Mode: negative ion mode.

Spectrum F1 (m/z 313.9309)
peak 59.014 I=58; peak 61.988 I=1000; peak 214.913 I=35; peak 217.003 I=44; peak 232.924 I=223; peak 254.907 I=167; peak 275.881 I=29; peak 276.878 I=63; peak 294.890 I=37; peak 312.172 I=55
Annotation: Probably not a sample metabolite as such: salt cluster ion, C2H8NO8SNa3K-. Confidence 0.96. RT 7.7 min. CE 30.

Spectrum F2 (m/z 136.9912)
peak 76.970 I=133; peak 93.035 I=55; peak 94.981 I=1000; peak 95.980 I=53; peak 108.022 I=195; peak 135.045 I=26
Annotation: Reads as inorganic or metal-containing ion. Confidence 0.80. RT 8.0 min. CE 30.

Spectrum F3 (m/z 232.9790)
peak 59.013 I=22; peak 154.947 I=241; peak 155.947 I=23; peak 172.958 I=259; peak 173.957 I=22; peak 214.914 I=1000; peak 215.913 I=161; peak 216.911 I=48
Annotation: Reads as inorganic or metal-containing ion. Confidence 0.80. The spectrum may be mixed. RT 7.8 min. CE 30.

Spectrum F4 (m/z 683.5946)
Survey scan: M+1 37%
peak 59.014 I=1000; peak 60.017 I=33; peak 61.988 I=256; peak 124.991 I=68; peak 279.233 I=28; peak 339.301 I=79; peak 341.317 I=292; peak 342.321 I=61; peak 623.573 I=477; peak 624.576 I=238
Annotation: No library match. Tentative formulas, best first: C40H79N2O6- (score 0.79, explains 63%). If C40H79N2O6-: peaks explained: 623.573 C38H75N2O4-, 341.317 C20H41N2O2-, 339.301 C20H39N2O2-, 59.014 C2H3O2-. Losses from the precursor: C2H4O2 to 623.573. RT 8.2 min. CE 30.

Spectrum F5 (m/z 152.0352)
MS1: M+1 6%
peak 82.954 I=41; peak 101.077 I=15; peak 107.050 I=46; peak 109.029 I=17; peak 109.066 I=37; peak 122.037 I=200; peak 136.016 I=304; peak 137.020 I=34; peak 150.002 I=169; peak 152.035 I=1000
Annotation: Tentatively 4-methyl-2-nitrophenol, Cc1ccc(O)c([N+](=O)[O-])c1 or a related isomer (C7H7NO3, [M-H]-). RT 7.9 min. CE 30.

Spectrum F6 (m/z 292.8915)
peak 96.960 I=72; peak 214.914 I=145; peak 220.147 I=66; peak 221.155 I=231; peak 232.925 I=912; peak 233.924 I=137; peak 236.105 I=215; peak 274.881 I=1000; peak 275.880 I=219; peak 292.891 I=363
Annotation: Reads as inorganic or metal-containing ion. Confidence 0.80. RT 7.8 min. CE 30.

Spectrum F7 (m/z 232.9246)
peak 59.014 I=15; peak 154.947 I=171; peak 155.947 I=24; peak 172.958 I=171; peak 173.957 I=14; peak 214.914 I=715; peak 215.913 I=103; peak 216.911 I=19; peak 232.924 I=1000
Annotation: Reads as inorganic or metal-containing ion. Confidence 0.80. RT 7.8 min. CE 30.

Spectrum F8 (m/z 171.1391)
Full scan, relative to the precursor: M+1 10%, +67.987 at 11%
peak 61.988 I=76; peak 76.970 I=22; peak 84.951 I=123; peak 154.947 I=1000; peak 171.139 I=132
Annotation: C10H19O2-; most likely C10H20O2 as [M-H]-. No structure assigned. Much of the strong signal is not assigned to this ion. RT 7.8 min. CE 30.

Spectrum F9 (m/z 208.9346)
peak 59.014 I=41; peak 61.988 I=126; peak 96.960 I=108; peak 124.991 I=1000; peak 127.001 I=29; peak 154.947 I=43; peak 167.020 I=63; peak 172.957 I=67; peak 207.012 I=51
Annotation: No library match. Tentative formulas, best first: C5H3Cl2N2OS- (score 0.14, explains 37%). RT 7.6 min. CE 30.

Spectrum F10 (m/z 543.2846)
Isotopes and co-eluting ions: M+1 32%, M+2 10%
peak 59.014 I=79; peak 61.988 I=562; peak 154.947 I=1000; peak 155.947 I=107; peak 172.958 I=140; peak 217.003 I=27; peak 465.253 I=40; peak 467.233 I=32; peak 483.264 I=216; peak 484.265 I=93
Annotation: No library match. Formula: undetermined. Losses from the precursor: C2H4O2 to 483.264. By mass alone: 59.014 C2H3O2-. RT 7.9 min. CE 30.

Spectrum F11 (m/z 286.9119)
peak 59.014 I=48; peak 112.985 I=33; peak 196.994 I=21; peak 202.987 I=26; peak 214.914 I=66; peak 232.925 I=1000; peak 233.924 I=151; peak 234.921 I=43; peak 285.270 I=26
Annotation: Reads as inorganic or metal-containing ion. Confidence 0.80. RT 7.8 min. CE 30.

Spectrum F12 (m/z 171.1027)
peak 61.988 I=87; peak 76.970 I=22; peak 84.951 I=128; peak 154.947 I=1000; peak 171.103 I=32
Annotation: Tentative composition C9H15O3-. Much of the strong signal is not assigned to this ion. The spectrum may be mixed. RT 7.6 min. CE 30.

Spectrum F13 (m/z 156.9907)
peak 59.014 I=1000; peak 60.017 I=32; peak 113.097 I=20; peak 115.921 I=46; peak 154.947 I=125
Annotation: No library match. Formula: undetermined. Losses from the precursor: H3PO4 to 59.014. By mass alone: 59.014 C2H3O2-. The spectrum may be mixed. RT 7.5 min. CE 30.

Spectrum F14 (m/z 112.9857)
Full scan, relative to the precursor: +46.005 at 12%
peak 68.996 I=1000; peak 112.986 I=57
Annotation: Tentatively Trifluoroacetic acid, O=C(O)C(F)(F)F (C2HF3O2, [M-H]-). Class: Carboxylic acids and derivatives. Confidence 0.65. RT 7.5 min. CE 30.
Chance of each structure for C2HF3O2 [M-H]-: 0.65 Trifluoroacetic acid, O=C(O)C(F)(F)F; 0.08 2,2-difluoro-2-hydroxyacetyl fluoride, O=C(F)C(O)(F)F; 0.03 difluoromethyl carbonofluoridate, O=C(F)OC(F)F; 0.24 none of these
Peak assignments: m/z 112.986 C2F3O2- (precursor); m/z 68.996 CF3-

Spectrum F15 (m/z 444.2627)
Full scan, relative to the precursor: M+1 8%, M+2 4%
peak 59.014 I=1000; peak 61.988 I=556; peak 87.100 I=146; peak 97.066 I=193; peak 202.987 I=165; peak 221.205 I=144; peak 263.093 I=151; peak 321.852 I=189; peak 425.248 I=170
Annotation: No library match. Formula: undetermined. By mass alone: 97.066 C6H9O-, 59.014 C2H3O2-. RT 8.1 min. CE 30.

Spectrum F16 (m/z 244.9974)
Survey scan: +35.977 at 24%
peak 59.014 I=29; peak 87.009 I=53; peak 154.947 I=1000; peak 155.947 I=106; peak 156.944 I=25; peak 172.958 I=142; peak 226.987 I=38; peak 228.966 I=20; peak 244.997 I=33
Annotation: Reads as inorganic or metal-containing ion. Confidence 0.80. RT 8.0 min. CE 30.

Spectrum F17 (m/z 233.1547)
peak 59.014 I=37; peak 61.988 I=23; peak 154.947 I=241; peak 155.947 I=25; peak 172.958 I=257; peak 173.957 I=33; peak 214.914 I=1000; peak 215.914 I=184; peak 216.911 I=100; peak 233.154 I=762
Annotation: Reads as inorganic or metal-containing ion. Confidence 0.80. The spectrum may be mixed. RT 7.5 min. CE 30.

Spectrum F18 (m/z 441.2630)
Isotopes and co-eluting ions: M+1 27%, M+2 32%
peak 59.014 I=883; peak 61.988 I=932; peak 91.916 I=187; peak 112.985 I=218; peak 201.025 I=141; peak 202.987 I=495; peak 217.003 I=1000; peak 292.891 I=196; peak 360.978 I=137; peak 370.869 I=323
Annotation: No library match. Formula: undetermined. By mass alone: 59.014 C2H3O2-. RT 7.5 min. CE 30.

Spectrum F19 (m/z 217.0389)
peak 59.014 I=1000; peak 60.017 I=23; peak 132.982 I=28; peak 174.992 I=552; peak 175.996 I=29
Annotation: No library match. Tentative formulas, best first: C5H13O7S- (score 0.54, explains 74%). If C5H13O7S-: assigned ions: 174.992 C2H7O7S-, 59.014 C2H3O2-. Losses from the precursor: C3H6 to 174.992. The spectrum may be mixed. RT 7.5 min. CE 30.

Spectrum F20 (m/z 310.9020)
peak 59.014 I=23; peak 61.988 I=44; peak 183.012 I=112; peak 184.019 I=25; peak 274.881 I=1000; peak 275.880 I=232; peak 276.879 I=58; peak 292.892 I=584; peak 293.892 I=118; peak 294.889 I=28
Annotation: Reads as inorganic or metal-containing ion. Confidence 0.80. The spectrum may be mixed. RT 7.9 min. CE 30.

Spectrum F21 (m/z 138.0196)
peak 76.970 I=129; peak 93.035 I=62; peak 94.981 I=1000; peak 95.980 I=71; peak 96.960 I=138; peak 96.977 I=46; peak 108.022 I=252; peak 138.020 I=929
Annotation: The ion is C6H4NO3-. Much of the strong signal is not assigned to this ion. RT 8.1 min. CE 30.

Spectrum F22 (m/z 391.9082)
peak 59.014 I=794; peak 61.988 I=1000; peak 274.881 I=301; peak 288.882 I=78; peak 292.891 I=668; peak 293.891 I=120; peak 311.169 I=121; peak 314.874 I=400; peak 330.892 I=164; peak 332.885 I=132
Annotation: Reads as inorganic or metal-containing ion. Confidence 0.80. RT 7.6 min. CE 30.

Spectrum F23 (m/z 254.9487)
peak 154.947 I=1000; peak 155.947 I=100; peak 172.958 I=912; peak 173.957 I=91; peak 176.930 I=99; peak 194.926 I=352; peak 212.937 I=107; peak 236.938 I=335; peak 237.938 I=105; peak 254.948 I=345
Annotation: Reads as inorganic or metal-containing ion. Confidence 0.80. The spectrum may be mixed. RT 7.6 min. CE 30.

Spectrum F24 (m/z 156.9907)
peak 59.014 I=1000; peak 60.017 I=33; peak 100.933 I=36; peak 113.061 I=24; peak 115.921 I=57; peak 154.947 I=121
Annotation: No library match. Formula: undetermined. Losses from the precursor: H3PO4 to 59.014. By mass alone: 59.014 C2H3O2-. The spectrum may be mixed. RT 7.9 min. CE 30.

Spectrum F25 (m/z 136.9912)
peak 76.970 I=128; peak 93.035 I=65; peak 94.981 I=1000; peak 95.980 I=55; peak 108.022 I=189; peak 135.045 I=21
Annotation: Reads as inorganic or metal-containing ion. Confidence 0.80. RT 7.7 min. CE 30.

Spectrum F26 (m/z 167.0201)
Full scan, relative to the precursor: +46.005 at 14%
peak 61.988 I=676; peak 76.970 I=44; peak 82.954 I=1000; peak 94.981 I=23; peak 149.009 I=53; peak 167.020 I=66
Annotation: Probably not a sample metabolite as such: magnesium adduct ion, MgC3H10NO3Cl-. Confidence 0.72. RT 7.4 min. CE 30.

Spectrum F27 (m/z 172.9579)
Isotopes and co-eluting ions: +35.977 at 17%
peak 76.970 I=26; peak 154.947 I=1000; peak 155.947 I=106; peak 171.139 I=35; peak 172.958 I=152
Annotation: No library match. Tentative formulas, best first: C5H2ClN2OS- (score 0.58, explains 53%). Top candidate: [M-H]- of C5H3ClN2OS. Losses from the precursor: H2O to 154.947. RT 7.6 min. CE 30.

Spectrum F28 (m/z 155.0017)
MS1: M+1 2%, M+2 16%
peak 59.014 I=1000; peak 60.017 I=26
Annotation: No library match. Tentative formulas, best first: C3H7O5S- (score 0.77, explains 70%); C5H4N2O2P- (score 0.10, explains 64%). Top candidate: [M-H]- of C3H8O5S. By mass alone: 59.014 C2H3O2-. RT 7.6 min. CE 30.

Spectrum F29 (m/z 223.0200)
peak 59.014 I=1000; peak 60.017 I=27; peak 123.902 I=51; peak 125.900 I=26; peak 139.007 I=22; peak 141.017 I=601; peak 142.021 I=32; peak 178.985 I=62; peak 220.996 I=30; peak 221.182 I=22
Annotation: Probably not a sample metabolite as such: salt cluster ion, C6H9O6Na2-. Confidence 0.97. RT 7.7 min. CE 30.

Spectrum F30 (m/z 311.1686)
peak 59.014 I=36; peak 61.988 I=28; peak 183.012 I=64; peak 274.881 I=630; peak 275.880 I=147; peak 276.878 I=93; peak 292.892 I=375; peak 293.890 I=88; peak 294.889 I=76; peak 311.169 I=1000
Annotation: C17H27O3S-; most likely C17H28O3S as [M-H]-. No structure assigned. Much of the strong signal is not assigned to this ion. The spectrum may be mixed. RT 8.0 min. CE 30.

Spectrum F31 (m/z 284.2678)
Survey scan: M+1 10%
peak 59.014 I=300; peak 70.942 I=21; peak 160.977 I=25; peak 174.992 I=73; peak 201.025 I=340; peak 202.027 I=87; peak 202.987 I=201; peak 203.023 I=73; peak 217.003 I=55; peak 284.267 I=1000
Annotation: The ion is C18H35O2-. The selected precursor is its M+1 isotope peak. RT 7.8 min. CE 30.

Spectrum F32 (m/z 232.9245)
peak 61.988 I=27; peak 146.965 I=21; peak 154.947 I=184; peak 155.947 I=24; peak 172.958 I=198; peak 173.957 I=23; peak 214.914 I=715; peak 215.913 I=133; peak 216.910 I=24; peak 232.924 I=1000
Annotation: Reads as inorganic or metal-containing ion. Confidence 0.80. RT 7.4 min. CE 30.

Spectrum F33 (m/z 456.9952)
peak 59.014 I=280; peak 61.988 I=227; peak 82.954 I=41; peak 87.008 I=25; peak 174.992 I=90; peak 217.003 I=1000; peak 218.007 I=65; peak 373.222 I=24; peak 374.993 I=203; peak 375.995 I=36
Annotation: Reads as metal adduct ion. Confidence 0.57. RT 7.4 min. CE 30.

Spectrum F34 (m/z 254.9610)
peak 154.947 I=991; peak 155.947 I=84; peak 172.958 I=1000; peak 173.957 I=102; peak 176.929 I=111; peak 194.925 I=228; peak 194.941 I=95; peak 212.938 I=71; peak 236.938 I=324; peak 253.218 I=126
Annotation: Reads as inorganic or metal-containing ion. Confidence 0.80. The spectrum may be mixed. RT 7.9 min. CE 30.

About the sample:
Organism: Homo sapiens
Acquired on: Thermo Q Exactive Orbitrap
Sample: material: blood serum; clinical group: treatment-resistant depression; treatment: D; chromatography: Reversed phase; ACQUITY UPLC BEH C18 (50 x 2.1 mm, 1.7 µm); sample source: Blood serum
Title: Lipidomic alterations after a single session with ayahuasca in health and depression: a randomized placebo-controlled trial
